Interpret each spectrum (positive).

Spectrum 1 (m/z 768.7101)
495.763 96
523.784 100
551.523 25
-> Best ion formula, uncertain: C47H94NO6+. Some main peaks are unassigned, so the spectrum may be mixed. Retention 27.3 min.

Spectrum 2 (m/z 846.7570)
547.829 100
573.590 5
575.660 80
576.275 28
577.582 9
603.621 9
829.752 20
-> Best ion formula, uncertain: C53H100NO6+. A better scan would help confirm this. Some main peaks are unassigned, so the spectrum may be mixed. Retention 27.3 min.

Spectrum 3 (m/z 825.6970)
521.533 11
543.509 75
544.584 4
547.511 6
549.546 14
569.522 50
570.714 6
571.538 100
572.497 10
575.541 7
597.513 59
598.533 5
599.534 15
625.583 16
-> Composition C51H94NaO6+; not identified further. A better scan would help confirm this. Retention 27.3 min.

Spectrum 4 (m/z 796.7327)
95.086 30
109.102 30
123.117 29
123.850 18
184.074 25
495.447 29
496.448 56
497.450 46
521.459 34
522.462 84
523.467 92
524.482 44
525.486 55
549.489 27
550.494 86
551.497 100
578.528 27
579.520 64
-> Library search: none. No formula scored well. Low-mass fragments fit 123.117 C9H15+, 109.102 C8H13+, 95.086 C7H11+. Retention 27.3 min.

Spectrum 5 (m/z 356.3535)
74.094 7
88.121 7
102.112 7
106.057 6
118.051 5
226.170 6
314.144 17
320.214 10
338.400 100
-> Composition C22H46NO2+; not identified further. Some main peaks are unassigned, so the spectrum may be mixed. Retention 27.4 min.

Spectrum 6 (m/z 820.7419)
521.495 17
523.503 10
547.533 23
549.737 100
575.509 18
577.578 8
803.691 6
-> Best ion formula, uncertain: C51H98NO6+. Retention 27.4 min.

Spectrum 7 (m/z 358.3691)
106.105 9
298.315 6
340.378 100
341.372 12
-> Best ion formula, uncertain: C22H48NO2+. Retention 27.4 min.

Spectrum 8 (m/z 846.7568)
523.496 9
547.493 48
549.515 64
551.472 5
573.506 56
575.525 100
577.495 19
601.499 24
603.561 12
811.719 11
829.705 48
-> Best ion formula, uncertain: C53H100NO6+. Retention 27.4 min.

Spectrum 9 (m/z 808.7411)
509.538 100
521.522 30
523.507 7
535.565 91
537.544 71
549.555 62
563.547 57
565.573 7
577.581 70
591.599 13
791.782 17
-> Composition C50H98NO6+; not identified further. A better scan would help confirm this. Retention 27.5 min.

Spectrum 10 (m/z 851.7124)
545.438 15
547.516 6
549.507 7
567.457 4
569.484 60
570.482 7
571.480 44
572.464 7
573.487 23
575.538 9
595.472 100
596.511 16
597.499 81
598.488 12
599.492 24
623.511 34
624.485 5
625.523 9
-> Composition C53H96NaO6+; not identified further. A better scan would help confirm this. Retention 27.5 min.

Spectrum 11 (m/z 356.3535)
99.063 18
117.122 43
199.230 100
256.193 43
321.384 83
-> Composition C22H46NO2+; not identified further. Some main peaks are unassigned, so the spectrum may be mixed. Retention 27.5 min.

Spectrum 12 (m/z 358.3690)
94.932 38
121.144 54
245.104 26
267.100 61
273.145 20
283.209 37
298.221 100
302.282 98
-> Best ion formula, uncertain: C22H48NO2+. Retention 27.5 min.

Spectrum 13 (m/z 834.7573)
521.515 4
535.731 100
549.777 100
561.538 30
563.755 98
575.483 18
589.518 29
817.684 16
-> Best ion formula, uncertain: C52H100NO6+. Retention 27.5 min.

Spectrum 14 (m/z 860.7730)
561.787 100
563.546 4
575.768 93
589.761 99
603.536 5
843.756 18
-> Composition C54H102NO6+; not identified further. A better scan would help confirm this. Retention 27.6 min.

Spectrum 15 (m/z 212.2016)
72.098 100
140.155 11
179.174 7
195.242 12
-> Best ion formula, uncertain: C13H26NO+. Some main peaks are unassigned, so the spectrum may be mixed. Retention 27.6 min.

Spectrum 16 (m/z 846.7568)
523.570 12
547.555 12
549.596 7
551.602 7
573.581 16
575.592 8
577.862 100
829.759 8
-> Best ion formula, uncertain: C53H100NO6+. A better scan would help confirm this. Some main peaks are unassigned, so the spectrum may be mixed. Retention 27.6 min.

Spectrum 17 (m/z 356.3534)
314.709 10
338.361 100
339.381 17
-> Best ion formula, uncertain: C22H46NO2+. Some main peaks are unassigned, so the spectrum may be mixed. Retention 27.7 min.

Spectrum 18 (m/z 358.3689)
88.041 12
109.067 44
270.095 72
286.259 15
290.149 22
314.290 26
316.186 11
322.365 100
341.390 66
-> Best ion formula, uncertain: C22H48NO2+. Retention 27.7 min.

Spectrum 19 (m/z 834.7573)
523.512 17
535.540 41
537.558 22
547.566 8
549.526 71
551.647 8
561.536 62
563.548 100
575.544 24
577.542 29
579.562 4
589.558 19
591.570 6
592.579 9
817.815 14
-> Composition C52H100NO6+; not identified further. A better scan would help confirm this. Retention 27.7 min.

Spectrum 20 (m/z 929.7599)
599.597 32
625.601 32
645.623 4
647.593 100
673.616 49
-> Composition C59H102NaO6+; not identified further. A better scan would help confirm this. Retention 27.7 min.

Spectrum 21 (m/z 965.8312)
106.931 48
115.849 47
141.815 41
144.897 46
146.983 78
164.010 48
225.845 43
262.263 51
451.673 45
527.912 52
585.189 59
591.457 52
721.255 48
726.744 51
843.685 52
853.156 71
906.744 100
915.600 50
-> Best ion formula, uncertain: C61H109N2O6+. This ion alone may not settle the call. Retention 27.7 min.

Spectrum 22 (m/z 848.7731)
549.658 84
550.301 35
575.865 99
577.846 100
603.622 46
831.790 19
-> Best ion formula, uncertain: C53H102NO6+. A better scan would help confirm this. Some main peaks are unassigned, so the spectrum may be mixed. Retention 27.7 min.

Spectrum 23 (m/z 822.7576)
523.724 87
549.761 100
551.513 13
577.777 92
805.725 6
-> Best ion formula, uncertain: C51H100NO6+. Some main peaks are unassigned, so the spectrum may be mixed. Retention 27.8 min.

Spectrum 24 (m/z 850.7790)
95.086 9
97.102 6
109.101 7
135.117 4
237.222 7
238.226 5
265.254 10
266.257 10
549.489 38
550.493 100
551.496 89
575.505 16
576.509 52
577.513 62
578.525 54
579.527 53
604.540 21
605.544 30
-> Composition C53H102NO6+; not identified further. The selected precursor is its M+2 isotope peak. Retention 27.8 min.

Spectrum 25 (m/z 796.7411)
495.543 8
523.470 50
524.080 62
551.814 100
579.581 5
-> Composition C49H98NO6+; not identified further. Some main peaks are unassigned, so the spectrum may be mixed. Retention 27.8 min.

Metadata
Organism or sample type: Homo sapiens
MS platform: LTQ Orbitrap Velos
Preparation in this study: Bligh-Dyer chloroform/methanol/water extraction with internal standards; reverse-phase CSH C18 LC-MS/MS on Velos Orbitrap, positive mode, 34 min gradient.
Material: cells
Time: 48 h
Strain: HEK293T
Treatment: viral protein orf7b plasmid
Dataset: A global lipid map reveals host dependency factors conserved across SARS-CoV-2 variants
